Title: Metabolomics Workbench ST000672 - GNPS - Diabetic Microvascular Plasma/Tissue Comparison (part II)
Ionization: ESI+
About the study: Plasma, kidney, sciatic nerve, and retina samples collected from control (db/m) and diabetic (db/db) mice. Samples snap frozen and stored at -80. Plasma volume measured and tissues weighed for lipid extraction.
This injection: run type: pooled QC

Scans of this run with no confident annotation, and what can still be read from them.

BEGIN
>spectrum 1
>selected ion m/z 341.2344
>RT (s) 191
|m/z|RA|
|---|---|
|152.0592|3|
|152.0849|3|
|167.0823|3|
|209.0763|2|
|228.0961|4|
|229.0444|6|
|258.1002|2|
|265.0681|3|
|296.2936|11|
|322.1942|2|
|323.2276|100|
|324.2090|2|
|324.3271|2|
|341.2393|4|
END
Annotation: Probably not a sample metabolite as such: calcium adduct ion, CaC18H37O3+.

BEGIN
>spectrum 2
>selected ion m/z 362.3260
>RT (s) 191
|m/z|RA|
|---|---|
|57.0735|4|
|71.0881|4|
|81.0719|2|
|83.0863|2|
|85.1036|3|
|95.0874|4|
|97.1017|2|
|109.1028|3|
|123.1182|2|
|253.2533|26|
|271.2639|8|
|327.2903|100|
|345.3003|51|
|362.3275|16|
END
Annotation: Probably MG 17:0, C20H40O4, as [M+NH4]+.
Fragment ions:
- 362.3275: C20H44NO4+ (precursor)
- 345.3003: C20H41O4+ (NH3 lost)
- 327.2903: C20H39O3+ (H2O + NH3 lost)
- 271.2639: C17H35O2+ (C3H9NO2 lost)
- 253.2533: C17H33O+

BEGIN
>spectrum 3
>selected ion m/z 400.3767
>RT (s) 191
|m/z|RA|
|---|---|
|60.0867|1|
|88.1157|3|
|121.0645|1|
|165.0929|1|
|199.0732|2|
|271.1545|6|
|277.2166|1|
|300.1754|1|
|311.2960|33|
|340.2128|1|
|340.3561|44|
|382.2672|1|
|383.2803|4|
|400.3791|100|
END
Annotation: Tentative composition C24H50NO3+. A better scan would help confirm this.
Fragment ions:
- 400.3791: C24H50NO3+ (precursor)
- 340.3561: C22H46NO+ (C2H4O2 lost)
- 311.2960: C20H39O2+ (C4H11NO lost)

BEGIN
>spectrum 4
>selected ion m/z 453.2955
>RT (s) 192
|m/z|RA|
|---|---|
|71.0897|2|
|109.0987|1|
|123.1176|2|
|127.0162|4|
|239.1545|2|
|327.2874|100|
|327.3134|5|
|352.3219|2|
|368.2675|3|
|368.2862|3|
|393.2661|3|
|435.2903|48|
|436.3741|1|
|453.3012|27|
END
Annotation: Ion C22H46O7P+, likely [M+H]+ of C22H45O7P; structure open.
Fragment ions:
- 453.3012: C22H46O7P+ (precursor)
- 435.2903: C22H44O6P+ (H2O lost)
- 327.2874: C20H39O3+
Chance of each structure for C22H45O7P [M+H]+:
- 0.15 CCCCCCCCCCCCCCCCC(=O)OCC(O)COP(=O)(OC)OC (in silico)
- 0.85 none of these

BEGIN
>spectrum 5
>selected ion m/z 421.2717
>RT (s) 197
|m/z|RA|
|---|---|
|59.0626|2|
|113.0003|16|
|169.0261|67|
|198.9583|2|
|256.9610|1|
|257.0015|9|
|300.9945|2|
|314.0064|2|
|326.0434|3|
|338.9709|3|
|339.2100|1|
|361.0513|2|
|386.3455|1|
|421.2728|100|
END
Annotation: Tentative formulas, best first: C21H42O6P+ (42% of fragment height).

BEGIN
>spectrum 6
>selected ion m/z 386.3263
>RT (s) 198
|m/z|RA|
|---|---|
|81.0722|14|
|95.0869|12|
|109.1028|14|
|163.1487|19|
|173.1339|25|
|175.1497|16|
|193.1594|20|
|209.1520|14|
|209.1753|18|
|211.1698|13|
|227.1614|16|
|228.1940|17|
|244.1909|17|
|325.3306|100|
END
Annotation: Small ions: 163.1487 C12H19+, 95.0869 C7H11+.

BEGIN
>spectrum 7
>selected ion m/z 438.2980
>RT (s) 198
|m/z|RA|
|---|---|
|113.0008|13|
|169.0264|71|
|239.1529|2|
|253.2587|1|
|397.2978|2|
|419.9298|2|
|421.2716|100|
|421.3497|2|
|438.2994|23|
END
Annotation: Neutral losses: NH3 to 421.2716. Tentative formulas, best first: C21H45NO6P+ (87% of fragment height).

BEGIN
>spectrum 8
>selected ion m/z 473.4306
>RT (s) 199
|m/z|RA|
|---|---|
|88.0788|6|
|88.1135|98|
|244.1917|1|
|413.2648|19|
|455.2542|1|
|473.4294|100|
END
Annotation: Small ions: 88.1135 C5H14N+. Tentative formulas, best first: C27H57N2O4+ (58% of fragment height).

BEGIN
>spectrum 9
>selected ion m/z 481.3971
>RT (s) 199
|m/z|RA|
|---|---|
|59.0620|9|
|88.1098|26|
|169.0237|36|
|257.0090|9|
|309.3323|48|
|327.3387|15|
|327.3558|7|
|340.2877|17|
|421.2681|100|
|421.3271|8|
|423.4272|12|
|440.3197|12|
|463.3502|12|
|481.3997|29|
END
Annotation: Tentative composition C28H53N2O4+. This ion alone may not settle the call.

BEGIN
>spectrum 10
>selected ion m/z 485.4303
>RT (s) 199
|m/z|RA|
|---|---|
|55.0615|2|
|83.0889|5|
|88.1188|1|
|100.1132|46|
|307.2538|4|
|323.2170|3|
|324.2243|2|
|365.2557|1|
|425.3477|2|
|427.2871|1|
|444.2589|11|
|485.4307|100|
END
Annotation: Small ions: 100.1132 C6H14N+. Tentative formulas, best first: C28H57N2O4+ (35% of fragment height).

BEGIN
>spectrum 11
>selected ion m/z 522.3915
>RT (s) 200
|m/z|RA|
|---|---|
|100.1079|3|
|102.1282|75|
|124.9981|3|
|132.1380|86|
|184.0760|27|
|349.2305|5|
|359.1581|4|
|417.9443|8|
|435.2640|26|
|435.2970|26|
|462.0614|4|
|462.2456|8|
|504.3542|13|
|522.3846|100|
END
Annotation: Small ions: 132.1380 C7H18NO+, 102.1282 C6H16N+.

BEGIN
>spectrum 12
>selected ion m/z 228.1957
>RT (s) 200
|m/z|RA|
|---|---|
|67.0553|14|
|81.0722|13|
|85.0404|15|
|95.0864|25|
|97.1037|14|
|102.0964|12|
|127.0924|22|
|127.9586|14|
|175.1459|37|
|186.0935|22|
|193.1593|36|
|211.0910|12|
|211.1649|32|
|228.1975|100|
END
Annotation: The ion is C13H26NO2+.

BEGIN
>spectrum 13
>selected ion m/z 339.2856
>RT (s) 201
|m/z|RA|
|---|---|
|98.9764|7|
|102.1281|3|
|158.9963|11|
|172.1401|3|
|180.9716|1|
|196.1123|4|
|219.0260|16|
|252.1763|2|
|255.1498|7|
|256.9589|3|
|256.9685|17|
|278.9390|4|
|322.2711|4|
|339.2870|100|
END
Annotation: Tentative composition C19H40NaO3+. This ion alone may not settle the call.

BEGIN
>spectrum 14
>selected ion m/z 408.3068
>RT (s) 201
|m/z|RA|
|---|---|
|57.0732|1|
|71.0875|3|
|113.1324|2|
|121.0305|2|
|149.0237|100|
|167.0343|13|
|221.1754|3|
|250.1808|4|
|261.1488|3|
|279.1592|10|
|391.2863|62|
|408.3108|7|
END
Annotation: Ion C24H42NO4+, likely [M+NH4]+ of C24H38O4; structure open.
Fragment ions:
- 408.3108: C24H42NO4+ (precursor)
- 391.2863: C24H39O4+ (NH3 lost)
- 279.1592: C16H23O4+
- 250.1808: C15H24NO2+
- 167.0343: C8H7O4+
- 149.0237: C8H5O3+
Chance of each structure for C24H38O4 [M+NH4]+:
- 0.30 Bis(2-ethylhexyl) terephthalate, CCCCC(CC)COC(=O)c1ccc(C(=O)OCC(CC)CCCC)cc1
- 0.09 bis(2-ethylhexyl) benzene-1,3-dicarboxylate, CCCCC(CC)COC(=O)c1cccc(C(=O)OCC(CC)CCCC)c1
- 0.06 dioctyl benzene-1,4-dicarboxylate, CCCCCCCCOC(=O)c1ccc(C(=O)OCCCCCCCC)cc1
- 0.04 bis(6-methylheptyl) benzene-1,3-dicarboxylate, CC(C)CCCCCOC(=O)c1cccc(C(=O)OCCCCCC(C)C)c1
- 0.04 dioctyl benzene-1,3-dicarboxylate, CCCCCCCCOC(=O)c1cccc(C(=O)OCCCCCCCC)c1
- 0.47 none of these

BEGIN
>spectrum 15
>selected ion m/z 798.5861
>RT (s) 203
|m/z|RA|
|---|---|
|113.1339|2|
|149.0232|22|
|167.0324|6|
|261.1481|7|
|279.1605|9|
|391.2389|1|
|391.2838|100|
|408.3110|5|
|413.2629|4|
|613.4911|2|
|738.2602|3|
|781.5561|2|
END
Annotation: Ion C48H80NO8+, likely [2M+NH4]+ of C24H38O4; structure open. Likely class: Benzene and substituted derivatives. This ion alone may not settle the call.
Fragment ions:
- 408.3110: C24H42NO4+
- 391.2838: C24H39O4+
- 279.1605: C16H23O4+
- 261.1481: C16H21O3+
- 149.0232: C8H5O3+

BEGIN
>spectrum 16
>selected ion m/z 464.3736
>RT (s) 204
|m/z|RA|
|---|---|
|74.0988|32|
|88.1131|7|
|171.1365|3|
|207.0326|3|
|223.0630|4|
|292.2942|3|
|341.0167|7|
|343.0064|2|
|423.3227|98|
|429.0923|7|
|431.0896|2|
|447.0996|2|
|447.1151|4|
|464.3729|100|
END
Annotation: The ion is C28H50NO4+. A better scan would help confirm this.

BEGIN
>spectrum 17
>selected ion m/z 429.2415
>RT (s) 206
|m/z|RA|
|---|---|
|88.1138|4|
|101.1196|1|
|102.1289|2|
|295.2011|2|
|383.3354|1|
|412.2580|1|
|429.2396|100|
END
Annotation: Tentative composition C24H38KO4+. This ion alone may not settle the call.

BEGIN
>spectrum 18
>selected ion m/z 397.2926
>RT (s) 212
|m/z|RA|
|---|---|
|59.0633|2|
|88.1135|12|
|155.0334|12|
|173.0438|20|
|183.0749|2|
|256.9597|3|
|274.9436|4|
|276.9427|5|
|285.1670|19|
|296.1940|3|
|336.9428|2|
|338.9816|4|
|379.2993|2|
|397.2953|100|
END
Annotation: Small ions: 88.1135 C5H14N+.

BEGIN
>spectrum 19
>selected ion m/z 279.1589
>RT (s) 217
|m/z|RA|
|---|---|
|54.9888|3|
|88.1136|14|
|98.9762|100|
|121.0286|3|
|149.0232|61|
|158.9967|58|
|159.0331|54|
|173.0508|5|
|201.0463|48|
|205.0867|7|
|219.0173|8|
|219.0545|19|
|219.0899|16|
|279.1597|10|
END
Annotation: Probably not a sample metabolite as such: calcium adduct ion, CaC10H27N2O4+.

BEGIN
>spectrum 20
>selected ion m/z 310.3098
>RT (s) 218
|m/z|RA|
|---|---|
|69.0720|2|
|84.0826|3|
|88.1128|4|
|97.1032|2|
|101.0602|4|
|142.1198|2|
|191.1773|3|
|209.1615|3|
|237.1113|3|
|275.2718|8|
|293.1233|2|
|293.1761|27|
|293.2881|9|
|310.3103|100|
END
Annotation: Tentative composition C20H40NO+.

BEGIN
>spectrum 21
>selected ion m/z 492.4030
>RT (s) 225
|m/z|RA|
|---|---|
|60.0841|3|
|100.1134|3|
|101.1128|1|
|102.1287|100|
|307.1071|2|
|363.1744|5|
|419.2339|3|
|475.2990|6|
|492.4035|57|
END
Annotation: Tentative composition C30H54NO4+.
Fragment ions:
- 492.4035: C30H54NO4+ (precursor)
- 102.1287: C6H16N+

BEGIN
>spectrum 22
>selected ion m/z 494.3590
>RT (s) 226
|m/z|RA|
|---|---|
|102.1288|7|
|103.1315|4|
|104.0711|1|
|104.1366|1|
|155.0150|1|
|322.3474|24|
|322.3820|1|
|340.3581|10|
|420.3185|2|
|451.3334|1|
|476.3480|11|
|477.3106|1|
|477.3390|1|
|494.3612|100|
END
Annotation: Probably LPE O-20:1, C25H52NO6P, as [M+H]+.
Fragment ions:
- 494.3612: C25H53NO6P+ (precursor)
- 476.3480: C25H51NO5P+ (H2O lost)
- 340.3581: C22H46NO+
- 322.3474: C22H44N+
- 102.1288: C6H16N+

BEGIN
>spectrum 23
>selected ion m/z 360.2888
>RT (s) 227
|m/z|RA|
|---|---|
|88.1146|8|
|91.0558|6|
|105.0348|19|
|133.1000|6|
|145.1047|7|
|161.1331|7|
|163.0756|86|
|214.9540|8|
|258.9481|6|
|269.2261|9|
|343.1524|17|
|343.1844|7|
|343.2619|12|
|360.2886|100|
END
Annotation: Tentative composition C23H38NO2+. A better scan would help confirm this.
Fragment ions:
- 360.2886: C23H38NO2+ (precursor)
- 343.2619: C23H35O2+ (NH3 lost)
- 269.2261: C20H29+ (C3H9NO2 lost)
- 163.0756: C10H11O2+
- 161.1331: C12H17+
- 105.0348: C7H5O+

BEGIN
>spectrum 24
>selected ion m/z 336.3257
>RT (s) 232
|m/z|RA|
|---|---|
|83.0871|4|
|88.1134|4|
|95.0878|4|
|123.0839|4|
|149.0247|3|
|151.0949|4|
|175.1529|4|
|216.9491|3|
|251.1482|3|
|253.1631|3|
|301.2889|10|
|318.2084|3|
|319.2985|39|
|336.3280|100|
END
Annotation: Tentative composition C22H42NO+.
Fragment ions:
- 336.3280: C22H42NO+ (precursor)
- 319.2985: C22H39O+ (NH3 lost)
- 301.2889: C22H37+ (H2O + NH3 lost)
- 88.1134: C5H14N+
- 83.0871: C6H11+

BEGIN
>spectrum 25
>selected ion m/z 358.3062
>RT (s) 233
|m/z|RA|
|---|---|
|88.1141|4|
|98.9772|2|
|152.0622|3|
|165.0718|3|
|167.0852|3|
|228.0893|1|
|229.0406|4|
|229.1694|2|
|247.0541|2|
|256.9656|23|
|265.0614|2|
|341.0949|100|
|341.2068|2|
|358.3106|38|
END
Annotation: Tentative composition C22H41NNaO+. This ion alone may not settle the call. Much of the strong signal is not assigned to this ion.

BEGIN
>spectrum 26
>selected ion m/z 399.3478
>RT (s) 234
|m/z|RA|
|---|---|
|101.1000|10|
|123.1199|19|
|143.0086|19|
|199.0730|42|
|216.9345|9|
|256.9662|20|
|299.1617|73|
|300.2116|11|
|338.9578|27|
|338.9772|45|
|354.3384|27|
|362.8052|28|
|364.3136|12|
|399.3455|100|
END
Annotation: Neutral losses: H2O + NH3 to 364.3136.

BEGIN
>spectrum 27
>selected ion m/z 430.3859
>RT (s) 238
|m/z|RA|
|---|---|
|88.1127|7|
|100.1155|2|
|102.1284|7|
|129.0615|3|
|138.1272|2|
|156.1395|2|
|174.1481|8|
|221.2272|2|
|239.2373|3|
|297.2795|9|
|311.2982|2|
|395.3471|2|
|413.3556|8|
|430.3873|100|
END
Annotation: Ion C25H52NO4+, likely [M+H]+ of C25H51NO4; structure open. A better scan would help confirm this.
Fragment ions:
- 430.3873: C25H52NO4+ (precursor)
- 297.2795: C19H37O2+
- 239.2373: C16H31O+
- 221.2272: C16H29+
- 174.1481: C9H20NO2+
- 156.1395: C9H18NO+
- 138.1272: C9H16N+
- 102.1284: C6H16N+
- 88.1127: C5H14N+
Chance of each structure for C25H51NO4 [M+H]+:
- 0.14 CCCCCCCCCCCCCCCC(=O)OC(C)CN(CC(C)O)CC(C)O (in silico)
- 0.86 none of these

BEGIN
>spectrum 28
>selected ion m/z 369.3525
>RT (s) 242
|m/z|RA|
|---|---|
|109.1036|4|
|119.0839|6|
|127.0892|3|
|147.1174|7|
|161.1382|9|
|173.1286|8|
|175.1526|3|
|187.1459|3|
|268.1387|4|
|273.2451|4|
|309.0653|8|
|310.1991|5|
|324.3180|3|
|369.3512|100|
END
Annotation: The ion is C27H45+. A better scan would help confirm this.

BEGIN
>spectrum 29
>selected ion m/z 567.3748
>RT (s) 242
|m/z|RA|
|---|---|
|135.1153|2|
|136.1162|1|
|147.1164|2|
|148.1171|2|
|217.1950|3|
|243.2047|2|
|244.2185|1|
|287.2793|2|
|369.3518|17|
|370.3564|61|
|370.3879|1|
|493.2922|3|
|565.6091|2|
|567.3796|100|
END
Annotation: Ion C29H56N2NaO5S+, likely [M+Na]+ of C29H56N2O5S; structure open. This ion alone may not settle the call.
Fragment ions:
- 567.3796: C29H56N2NaO5S+ (precursor)
- 217.1950: C16H25+
